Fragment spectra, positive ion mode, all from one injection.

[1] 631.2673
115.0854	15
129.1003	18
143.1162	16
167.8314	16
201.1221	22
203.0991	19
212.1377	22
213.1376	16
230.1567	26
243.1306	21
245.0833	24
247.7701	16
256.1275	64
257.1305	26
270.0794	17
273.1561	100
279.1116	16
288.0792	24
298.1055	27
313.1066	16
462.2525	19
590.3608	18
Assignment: By mass alone: 115.0854 C5H11N2O+. RT 80 s.

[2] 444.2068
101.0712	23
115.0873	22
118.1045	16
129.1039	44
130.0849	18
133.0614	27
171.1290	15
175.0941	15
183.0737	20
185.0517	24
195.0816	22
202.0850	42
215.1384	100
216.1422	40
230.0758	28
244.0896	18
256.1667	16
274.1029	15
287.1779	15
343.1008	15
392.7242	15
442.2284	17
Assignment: By mass alone: 115.0873 C5H11N2O+, 101.0712 C4H9N2O+. RT 140 s.

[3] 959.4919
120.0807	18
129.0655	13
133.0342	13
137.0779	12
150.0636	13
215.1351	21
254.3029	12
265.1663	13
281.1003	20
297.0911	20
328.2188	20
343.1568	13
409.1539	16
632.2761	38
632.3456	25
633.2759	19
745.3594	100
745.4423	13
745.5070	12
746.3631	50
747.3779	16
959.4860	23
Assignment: By mass alone: 129.0655 C5H9N2O2+, 120.0807 C8H10N+. Possible markers: 120.0807 (phenylalanine immonium). RT 298 s.

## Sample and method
Sample origin: Homo sapiens
MS platform: maXis
Study design: Cross-sectional and some longitudinal sputum samples from adult patients were profiled by untargeted LC-MS/MS to relate sputum metabolome to disease severity and microbiome. Samples were extracted with ethyl acetate/methanol and with ethanol.
Sample: method: C18 reversed-phase, positive ESI, maXis qTOF; material: sputum
Data set: Cross Sectional CF Sputum Samples
Keywords: cystic fibrosis, sputum
Repository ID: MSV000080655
